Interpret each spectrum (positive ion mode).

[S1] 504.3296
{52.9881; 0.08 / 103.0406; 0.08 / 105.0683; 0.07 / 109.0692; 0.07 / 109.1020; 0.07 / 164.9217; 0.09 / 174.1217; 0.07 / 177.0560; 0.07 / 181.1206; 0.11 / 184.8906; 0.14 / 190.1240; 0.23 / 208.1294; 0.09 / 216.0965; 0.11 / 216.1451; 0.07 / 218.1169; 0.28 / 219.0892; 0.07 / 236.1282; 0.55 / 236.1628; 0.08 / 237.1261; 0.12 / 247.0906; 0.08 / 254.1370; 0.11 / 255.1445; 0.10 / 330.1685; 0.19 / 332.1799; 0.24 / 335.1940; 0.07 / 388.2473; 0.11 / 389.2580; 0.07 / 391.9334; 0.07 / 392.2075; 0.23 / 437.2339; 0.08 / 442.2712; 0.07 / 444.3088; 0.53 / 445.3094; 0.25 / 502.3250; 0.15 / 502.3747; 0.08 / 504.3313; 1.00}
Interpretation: Likely formula C27H47NO6 ([M+Na]+, ion C27H47NNaO6+). This scan alone may not settle the call. Estimated probability 0.87. It comes off at 8.5 min.
Peak assignments: 504.3313 C27H47NNaO6+ (precursor) | 444.3088 C25H43NNaO4+ | 392.2075 C19H31NNaO6+ | 388.2473 C21H35NNaO4+ | 332.1799 C17H27NNaO4+ | 330.1685 C17H25NNaO4+ | 208.1294 C10H19NNaO2+ | 190.1240 C12H16NO+ | 177.0560 C10H9O3+ | 109.1020 C8H13+ | 103.0406 C4H7O3+

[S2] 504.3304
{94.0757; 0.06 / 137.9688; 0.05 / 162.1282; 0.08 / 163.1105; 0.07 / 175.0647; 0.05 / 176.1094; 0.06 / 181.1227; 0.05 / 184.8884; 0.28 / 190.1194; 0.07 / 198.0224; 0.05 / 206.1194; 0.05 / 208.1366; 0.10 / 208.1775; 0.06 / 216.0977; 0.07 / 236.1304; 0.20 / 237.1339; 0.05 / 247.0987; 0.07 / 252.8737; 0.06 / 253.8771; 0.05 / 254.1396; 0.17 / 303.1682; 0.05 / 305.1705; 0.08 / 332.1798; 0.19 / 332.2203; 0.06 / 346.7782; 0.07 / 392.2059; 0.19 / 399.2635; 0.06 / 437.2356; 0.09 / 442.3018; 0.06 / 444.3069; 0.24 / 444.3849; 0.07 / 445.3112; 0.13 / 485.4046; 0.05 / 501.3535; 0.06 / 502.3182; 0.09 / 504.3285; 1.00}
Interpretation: Likely formula C27H47NO6 ([M+Na]+, ion C27H47NNaO6+). This scan alone may not settle the call. Estimated probability 0.82. It comes off at 8.5 min.
Peak assignments: 504.3285 C27H47NNaO6+ (precursor) | 444.3069 C25H43NNaO4+ | 392.2059 C19H31NNaO6+ | 332.1798 C17H27NNaO4+ | 305.1705 C16H26NaO4+ | 254.1396 C13H20NO4+ | 247.0987 C14H15O4+ | 236.1304 C13H18NO3+ | 216.0977 C11H15NNaO2+ | 206.1194 C12H16NO2+ | 190.1194 C10H17NNaO+ | 181.1227 C11H17O2+ | 162.1282 C11H16N+

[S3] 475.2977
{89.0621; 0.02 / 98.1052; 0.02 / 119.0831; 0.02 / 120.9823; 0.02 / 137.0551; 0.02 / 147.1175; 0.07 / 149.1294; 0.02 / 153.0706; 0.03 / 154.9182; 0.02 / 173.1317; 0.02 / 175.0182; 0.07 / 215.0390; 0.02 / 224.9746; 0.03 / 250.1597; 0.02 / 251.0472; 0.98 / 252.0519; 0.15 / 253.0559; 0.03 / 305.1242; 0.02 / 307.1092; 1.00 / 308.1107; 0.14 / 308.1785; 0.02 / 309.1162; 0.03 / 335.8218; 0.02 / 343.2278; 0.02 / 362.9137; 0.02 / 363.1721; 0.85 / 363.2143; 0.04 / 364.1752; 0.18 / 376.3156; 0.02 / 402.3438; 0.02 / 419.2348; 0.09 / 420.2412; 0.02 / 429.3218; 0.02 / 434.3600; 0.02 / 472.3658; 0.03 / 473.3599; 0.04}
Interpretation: Likely formula C28H43O4P ([M+H]+, ion C28H44O4P+). Estimated probability 0.88. It comes off at 8.7 min.
Peak assignments: 419.2348 C24H36O4P+ | 363.1721 C20H28O4P+ | 307.1092 C16H20O4P+ | 147.1175 C11H15+
Possible structures for C28H43O4P [M+H]+ (probability): bis(2,4-ditert-butylphenyl) hydrogen phosphate, CC(C)(C)c1ccc(OP(=O)(O)Oc2ccc(C(C)(C)C)cc2C(C)(C)C)c(C(C)(C)C)c1, p=30% | bis(2,6-ditert-butylphenyl) hydrogen phosphate, CC(C)(C)c1cccc(C(C)(C)C)c1OP(=O)(O)Oc1c(C(C)(C)C)cccc1C(C)(C)C, p=7% | CC(C)(C)CC(C)(C)c1ccc(OP(=O)(O)Oc2ccc(C(C)(C)CC(C)(C)C)cc2)cc1, p=4% | bis(3,5-ditert-butylphenyl) hydrogen phosphate, CC(C)(C)c1cc(OP(=O)(O)Oc2cc(C(C)(C)C)cc(C(C)(C)C)c2)cc(C(C)(C)C)c1, p=3% | something else, p=56%

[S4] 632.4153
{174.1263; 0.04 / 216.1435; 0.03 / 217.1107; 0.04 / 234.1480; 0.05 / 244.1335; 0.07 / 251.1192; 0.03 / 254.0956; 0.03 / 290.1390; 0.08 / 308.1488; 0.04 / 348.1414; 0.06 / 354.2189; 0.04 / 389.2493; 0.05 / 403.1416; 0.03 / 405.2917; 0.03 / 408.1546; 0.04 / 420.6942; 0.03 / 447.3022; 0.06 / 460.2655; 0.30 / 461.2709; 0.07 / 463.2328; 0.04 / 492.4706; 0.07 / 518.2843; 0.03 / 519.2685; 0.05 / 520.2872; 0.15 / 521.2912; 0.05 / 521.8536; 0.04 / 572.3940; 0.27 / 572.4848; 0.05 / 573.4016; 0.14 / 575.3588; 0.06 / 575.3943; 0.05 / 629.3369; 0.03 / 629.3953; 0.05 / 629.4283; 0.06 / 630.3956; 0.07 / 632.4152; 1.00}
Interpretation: Ion formula probably C34H59NNaO8+. This scan alone may not settle the call. Estimated probability 0.73. It comes off at 8.7 min.
Peak assignments: 632.4152 C34H59NNaO8+ (precursor) | 575.3588 C31H52NaO8+ | 520.2872 C26H43NNaO8+ | 463.2328 C23H36NaO8+ | 460.2655 C24H39NNaO6+ | 348.1414 C16H23NNaO6+

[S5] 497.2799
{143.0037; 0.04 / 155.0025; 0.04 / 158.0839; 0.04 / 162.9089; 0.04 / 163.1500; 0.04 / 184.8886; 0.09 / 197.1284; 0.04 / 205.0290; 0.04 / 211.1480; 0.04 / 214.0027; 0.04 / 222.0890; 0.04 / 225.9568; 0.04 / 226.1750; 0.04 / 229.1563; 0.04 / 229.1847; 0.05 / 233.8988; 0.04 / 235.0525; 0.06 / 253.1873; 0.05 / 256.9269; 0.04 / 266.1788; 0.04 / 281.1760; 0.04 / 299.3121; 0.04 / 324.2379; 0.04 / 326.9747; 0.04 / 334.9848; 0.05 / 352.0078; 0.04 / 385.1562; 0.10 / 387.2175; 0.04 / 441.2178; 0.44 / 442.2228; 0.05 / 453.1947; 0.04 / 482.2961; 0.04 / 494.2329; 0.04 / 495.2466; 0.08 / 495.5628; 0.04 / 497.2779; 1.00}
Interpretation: [M+Na]+ of C28H43O4P; best candidate, uncertain: bis(2,4-ditert-butylphenyl) hydrogen phosphate, CC(C)(C)c1ccc(OP(=O)(O)Oc2ccc(C(C)(C)C)cc2C(C)(C)C)c(C(C)(C)C)c1. Likely class: Organic phosphoric acids and derivatives. Another ion of the same compound would help confirm this. Estimated probability 0.52. It comes off at 8.7 min.
Peak assignments: 497.2779 C28H43NaO4P+ (precursor) | 441.2178 C24H35NaO4P+ | 385.1562 C20H27NaO4P+ | 163.1500 C12H19+

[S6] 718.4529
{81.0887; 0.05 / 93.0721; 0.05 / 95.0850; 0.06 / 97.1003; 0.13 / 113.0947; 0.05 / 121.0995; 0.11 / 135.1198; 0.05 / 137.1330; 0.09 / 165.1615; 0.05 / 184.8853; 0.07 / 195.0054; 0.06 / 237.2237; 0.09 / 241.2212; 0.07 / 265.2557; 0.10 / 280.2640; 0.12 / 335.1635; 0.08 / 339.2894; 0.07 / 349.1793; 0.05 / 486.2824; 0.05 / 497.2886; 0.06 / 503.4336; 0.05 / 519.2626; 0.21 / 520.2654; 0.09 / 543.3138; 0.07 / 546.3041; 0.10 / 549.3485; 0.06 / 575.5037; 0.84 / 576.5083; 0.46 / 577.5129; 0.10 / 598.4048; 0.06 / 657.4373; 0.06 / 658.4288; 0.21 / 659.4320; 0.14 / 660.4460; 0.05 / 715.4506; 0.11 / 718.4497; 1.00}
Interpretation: Mass differences fit C2H4O2 to 658.4288. Small ions: 97.1003 C7H13+. It comes off at 8.7 min.

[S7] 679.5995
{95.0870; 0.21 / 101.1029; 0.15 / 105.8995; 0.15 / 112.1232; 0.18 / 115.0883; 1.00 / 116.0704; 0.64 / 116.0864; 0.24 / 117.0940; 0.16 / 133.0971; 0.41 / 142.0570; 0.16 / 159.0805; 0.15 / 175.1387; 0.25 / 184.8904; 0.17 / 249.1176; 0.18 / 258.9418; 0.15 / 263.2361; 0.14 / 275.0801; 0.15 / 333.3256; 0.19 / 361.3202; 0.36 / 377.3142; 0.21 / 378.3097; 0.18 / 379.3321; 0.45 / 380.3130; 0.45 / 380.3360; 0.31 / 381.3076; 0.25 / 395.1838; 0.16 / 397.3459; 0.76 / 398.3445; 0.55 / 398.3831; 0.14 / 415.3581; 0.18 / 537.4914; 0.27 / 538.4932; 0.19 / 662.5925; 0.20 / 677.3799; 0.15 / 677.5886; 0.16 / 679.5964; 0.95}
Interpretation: Ion formula probably C41H79N2O5+. This scan alone may not settle the call. Estimated probability 0.72. It comes off at 8.8 min.
Peak assignments: 679.5964 C41H79N2O5+ (precursor) | 537.4914 C34H65O4+ | 415.3581 C23H47N2O4+ | 397.3459 C23H45N2O3+ | 381.3076 C22H41N2O3+ | 380.3130 C23H42NO3+ | 379.3321 C23H43N2O2+ | 377.3142 C23H41N2O2+ | 361.3202 C23H41N2O+ | 333.3256 C22H41N2+ | 159.0805 C11H11O+ | 133.0971 C5H13N2O2+ | 116.0704 C5H10NO2+ | 115.0883 C5H11N2O+ | 95.0870 C7H11+
Possible structures (probability): CCCCCCCCCCCCCCCC(O)CC(=O)OC(CCCCCCCCCCCCCCC)CC(=O)NC(CCCN)C(=O)O as [M+H-H2O]+, p=24% | CCCCCCCCC=CCCCCCCCC(=O)OC(CCCCCCCCC)CCCCCCCC(=O)NC(CCCN)C(=O)O as [M+H]+, p=7% | something else, p=69%

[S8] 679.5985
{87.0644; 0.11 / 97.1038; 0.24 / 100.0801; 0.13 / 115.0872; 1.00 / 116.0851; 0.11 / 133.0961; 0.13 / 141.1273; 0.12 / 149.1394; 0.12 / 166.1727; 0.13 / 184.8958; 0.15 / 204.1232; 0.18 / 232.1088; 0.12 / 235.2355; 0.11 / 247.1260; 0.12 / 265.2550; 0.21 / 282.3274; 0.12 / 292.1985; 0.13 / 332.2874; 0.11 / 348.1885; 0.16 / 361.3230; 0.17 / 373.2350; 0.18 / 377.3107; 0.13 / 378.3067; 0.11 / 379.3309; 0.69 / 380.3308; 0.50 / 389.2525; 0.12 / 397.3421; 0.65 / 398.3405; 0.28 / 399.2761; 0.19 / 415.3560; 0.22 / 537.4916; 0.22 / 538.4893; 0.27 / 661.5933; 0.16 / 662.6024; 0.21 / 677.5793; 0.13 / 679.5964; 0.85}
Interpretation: Ion formula probably C41H79N2O5+. Estimated probability 0.59. It comes off at 8.9 min.
Peak assignments: 679.5964 C41H79N2O5+ (precursor) | 661.5933 C41H77N2O4+ | 538.4893 C33H64NO4+ | 537.4916 C34H65O4+ | 415.3560 C23H47N2O4+ | 397.3421 C23H45N2O3+ | 379.3309 C23H43N2O2+ | 373.2350 C23H33O4+ | 361.3230 C23H41N2O+ | 265.2550 C18H33O+ | 204.1232 C9H18NO4+ | 141.1273 C9H17O+ | 133.0961 C5H13N2O2+ | 115.0872 C5H11N2O+
Possible structures (probability): CCCCCCCCCCCCCCCC(O)CC(=O)OC(CCCCCCCCCCCCCCC)CC(=O)NC(CCCN)C(=O)O as [M+H-H2O]+, p=29% | CCCCCCCCC=CCCCCCCCC(=O)OC(CCCCCCCCC)CCCCCCCC(=O)NC(CCCN)C(=O)O as [M+H]+, p=3% | something else, p=68%

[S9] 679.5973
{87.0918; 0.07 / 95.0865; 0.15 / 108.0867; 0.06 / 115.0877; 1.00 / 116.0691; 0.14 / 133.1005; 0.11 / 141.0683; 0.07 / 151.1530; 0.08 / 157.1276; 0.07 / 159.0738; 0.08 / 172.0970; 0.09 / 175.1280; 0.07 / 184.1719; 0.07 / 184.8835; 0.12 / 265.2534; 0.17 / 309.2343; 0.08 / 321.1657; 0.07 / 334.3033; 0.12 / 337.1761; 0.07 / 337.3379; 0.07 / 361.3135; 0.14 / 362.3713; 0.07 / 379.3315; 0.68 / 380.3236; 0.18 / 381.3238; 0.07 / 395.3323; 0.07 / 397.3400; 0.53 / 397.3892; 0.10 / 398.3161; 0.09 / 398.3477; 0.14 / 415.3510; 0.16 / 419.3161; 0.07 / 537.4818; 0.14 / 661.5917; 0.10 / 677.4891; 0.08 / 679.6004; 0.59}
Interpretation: Ion formula probably C41H79N2O5+. Estimated probability 0.74. It comes off at 9.0 min.
Peak assignments: 679.6004 C41H79N2O5+ (precursor) | 661.5917 C41H77N2O4+ | 537.4818 C34H65O4+ | 415.3510 C23H47N2O4+ | 397.3400 C23H45N2O3+ | 379.3315 C23H43N2O2+ | 361.3135 C24H41O2+ | 309.2343 C21H29N2+ | 265.2534 C18H33O+ | 184.1719 C11H22NO+ | 172.0970 C8H14NO3+ | 141.0683 C11H9+ | 133.1005 C10H13+ | 116.0691 C5H10NO2+ | 115.0877 C5H11N2O+ | 95.0865 C7H11+ | 87.0918 C4H11N2+
Possible structures (probability): CCCCCCCCCCCCCCCC(O)CC(=O)OC(CCCCCCCCCCCCCCC)CC(=O)NC(CCCN)C(=O)O as [M+H-H2O]+, p=30% | CCCCCCCCC=CCCCCCCCC(=O)OC(CCCCCCCCC)CCCCCCCC(=O)NC(CCCN)C(=O)O as [M+H]+, p=11% | something else, p=59%

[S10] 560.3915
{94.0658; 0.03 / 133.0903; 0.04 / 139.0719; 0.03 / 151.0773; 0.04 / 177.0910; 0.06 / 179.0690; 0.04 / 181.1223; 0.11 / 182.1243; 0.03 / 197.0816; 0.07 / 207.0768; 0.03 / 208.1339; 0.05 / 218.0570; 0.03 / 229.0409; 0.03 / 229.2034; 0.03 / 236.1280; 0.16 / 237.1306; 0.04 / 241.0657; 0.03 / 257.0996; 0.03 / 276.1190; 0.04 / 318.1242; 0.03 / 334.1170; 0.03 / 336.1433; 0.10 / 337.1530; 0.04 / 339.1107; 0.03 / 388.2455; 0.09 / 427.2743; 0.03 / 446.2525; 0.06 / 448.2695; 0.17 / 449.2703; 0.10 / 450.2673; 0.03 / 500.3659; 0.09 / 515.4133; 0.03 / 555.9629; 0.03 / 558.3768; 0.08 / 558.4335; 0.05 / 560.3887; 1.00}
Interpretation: Ion formula probably C31H55NNaO6+. This scan alone may not settle the call. Estimated probability 0.70. It comes off at 9.3 min.
Peak assignments: 560.3887 C31H55NNaO6+ (precursor) | 500.3659 C29H51NNaO4+ | 448.2695 C23H39NNaO6+ | 446.2525 C23H37NNaO6+ | 388.2455 C21H35NNaO4+ | 336.1433 C15H23NNaO6+ | 276.1190 C13H19NNaO4+ | 208.1339 C12H18NO2+ | 197.0816 C10H13O4+ | 181.1223 C11H17O2+ | 177.0910 C11H13O2+ | 151.0773 C9H11O2+ | 139.0719 C6H12NaO2+ | 94.0658 C6H8N+

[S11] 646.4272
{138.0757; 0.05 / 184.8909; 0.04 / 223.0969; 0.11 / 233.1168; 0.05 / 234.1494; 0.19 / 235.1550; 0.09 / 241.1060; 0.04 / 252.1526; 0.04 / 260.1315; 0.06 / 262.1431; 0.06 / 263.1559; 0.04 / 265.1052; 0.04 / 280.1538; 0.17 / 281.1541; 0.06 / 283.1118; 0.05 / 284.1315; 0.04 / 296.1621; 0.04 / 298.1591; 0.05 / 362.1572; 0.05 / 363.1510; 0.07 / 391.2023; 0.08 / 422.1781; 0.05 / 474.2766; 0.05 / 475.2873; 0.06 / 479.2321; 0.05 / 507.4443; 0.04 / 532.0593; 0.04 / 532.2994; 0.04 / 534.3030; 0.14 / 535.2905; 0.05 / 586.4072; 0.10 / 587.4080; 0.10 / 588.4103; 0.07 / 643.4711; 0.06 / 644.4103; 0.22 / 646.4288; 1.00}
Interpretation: Ion formula probably C35H61NNaO8+. This scan alone may not settle the call. Estimated probability 0.74. It comes off at 9.3 min.
Peak assignments: 646.4288 C35H61NNaO8+ (precursor) | 586.4072 C33H57NNaO6+ | 534.3030 C27H45NNaO8+ | 422.1781 C19H29NNaO8+ | 362.1572 C17H25NNaO6+ | 138.0757 C4H12NO4+

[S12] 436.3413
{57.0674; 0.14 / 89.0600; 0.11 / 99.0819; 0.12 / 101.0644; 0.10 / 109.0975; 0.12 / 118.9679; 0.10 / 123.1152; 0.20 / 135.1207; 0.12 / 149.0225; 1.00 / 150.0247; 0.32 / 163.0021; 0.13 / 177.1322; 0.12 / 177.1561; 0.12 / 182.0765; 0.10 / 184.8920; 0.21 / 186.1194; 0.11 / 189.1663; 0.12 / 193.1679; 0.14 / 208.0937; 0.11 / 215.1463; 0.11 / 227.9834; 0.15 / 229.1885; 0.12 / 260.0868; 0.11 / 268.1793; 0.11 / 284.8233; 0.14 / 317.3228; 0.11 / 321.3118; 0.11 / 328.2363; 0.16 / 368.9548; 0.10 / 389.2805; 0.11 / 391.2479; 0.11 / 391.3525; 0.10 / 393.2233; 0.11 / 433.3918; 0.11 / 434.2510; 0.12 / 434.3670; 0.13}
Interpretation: Ion formula probably C26H46NO4+. Much of the strong signal is not assigned to this ion. It comes off at 9.5 min.

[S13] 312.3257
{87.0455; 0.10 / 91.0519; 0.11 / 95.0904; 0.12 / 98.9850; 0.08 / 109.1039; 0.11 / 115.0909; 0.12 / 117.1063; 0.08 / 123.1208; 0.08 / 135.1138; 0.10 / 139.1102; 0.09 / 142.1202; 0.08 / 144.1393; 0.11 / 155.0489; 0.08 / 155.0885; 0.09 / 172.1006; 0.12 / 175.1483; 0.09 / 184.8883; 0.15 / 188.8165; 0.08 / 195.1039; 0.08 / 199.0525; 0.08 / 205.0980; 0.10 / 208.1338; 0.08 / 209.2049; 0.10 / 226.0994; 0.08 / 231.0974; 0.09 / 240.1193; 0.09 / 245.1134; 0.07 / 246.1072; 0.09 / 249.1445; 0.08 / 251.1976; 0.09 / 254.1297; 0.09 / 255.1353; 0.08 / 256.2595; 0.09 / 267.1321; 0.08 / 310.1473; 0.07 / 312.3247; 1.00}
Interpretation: Ion formula probably C20H42NO+. This scan alone may not settle the call. It comes off at 9.7 min.

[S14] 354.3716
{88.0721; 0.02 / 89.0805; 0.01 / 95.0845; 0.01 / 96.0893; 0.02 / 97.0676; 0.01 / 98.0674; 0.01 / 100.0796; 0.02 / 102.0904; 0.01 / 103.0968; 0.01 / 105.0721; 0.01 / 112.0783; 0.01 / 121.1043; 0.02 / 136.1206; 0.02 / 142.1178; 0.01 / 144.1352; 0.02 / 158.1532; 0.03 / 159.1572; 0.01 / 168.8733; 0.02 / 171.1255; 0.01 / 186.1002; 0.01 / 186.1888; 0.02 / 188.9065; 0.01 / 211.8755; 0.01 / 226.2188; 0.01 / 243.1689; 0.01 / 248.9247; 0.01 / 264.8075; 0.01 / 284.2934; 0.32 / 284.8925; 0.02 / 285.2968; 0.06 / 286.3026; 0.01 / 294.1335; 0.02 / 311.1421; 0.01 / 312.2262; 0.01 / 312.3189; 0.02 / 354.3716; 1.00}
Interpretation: Likely formula C23H47NO ([M+H]+, ion C23H48NO+). Estimated probability 0.88. It comes off at 9.9 min.
Peak assignments: 354.3716 C23H48NO+ (precursor) | 284.2934 C18H38NO+ | 226.2188 C14H28NO+ | 158.1532 C9H20NO+ | 102.0904 C5H12NO+ | 95.0845 C7H11+
Possible structures for C23H47NO [M+H]+ (probability): amylamine-C18:0, CCCCCCCCCCCCCCCCCC(=O)NCCCCC, p=10% | N-(3-methylbutyl)octadecanamide, CCCCCCCCCCCCCCCCCC(=O)NCCC(C)C, p=9% | something else, p=81%

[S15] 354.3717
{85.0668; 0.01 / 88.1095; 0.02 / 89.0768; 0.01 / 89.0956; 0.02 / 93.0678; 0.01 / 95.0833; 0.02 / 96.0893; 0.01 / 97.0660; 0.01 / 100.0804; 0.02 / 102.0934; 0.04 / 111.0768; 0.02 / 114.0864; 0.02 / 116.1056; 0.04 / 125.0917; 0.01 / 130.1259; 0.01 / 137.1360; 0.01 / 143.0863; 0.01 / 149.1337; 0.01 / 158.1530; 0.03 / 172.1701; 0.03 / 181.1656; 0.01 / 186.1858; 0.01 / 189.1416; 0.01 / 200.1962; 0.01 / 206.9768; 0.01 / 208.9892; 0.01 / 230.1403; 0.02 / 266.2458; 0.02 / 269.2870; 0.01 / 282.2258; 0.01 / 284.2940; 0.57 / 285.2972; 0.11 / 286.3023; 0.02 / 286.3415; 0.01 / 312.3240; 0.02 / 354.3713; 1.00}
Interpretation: Likely amylamine-C18:0, CCCCCCCCCCCCCCCCCC(=O)NCCCCC or a close isomer (C23H47NO, [M+H]+). Estimated probability 0.74. It comes off at 9.9 min.
Peak assignments: 354.3713 C23H48NO+ (precursor) | 312.3240 C20H42NO+ | 284.2940 C18H38NO+ | 172.1701 C10H22NO+ | 158.1530 C9H20NO+ | 116.1056 C6H14NO+
Possible structures for C23H47NO [M+H]+ (probability): amylamine-C18:0, CCCCCCCCCCCCCCCCCC(=O)NCCCCC, p=21% | N-(3-methylbutyl)octadecanamide, CCCCCCCCCCCCCCCCCC(=O)NCCC(C)C, p=8% | something else, p=71%

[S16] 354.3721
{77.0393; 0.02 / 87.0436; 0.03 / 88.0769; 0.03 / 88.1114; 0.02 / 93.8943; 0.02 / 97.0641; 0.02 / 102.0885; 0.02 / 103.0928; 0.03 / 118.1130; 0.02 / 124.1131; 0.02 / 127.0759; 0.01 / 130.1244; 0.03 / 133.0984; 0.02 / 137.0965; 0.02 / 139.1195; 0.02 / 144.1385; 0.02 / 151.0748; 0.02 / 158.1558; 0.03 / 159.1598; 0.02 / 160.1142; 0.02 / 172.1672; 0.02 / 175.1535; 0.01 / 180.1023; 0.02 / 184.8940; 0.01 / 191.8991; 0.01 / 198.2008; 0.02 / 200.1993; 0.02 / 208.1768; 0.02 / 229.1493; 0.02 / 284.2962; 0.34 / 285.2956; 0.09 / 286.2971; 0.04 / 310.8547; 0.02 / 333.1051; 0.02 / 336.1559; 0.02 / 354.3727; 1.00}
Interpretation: Likely amylamine-C18:0, CCCCCCCCCCCCCCCCCC(=O)NCCCCC or a close isomer (C23H47NO, [M+H]+). Estimated probability 0.74. It comes off at 9.9 min.
Peak assignments: 354.3727 C23H48NO+ (precursor) | 284.2962 C18H38NO+ | 200.1993 C12H26NO+ | 158.1558 C9H20NO+ | 144.1385 C8H18NO+ | 130.1244 C7H16NO+ | 124.1131 C8H14N+ | 97.0641 C6H9O+ | 88.1114 C5H14N+ | 88.0769 C4H10NO+
Possible structures for C23H47NO [M+H]+ (probability): amylamine-C18:0, CCCCCCCCCCCCCCCCCC(=O)NCCCCC, p=13% | N-(3-methylbutyl)octadecanamide, CCCCCCCCCCCCCCCCCC(=O)NCCC(C)C, p=8% | N-undecyldodecanamide, CCCCCCCCCCCNC(=O)CCCCCCCCCCC, p=4% | something else, p=75%

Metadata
Source given for the study: environmental samples
Instrument: maXis
Preparation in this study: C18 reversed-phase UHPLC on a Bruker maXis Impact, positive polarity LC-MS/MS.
Setting: cave
Material: bacterial isolate
Study: Cave Bacteria Metabolic Profiling
Keywords: Cave Bacteria
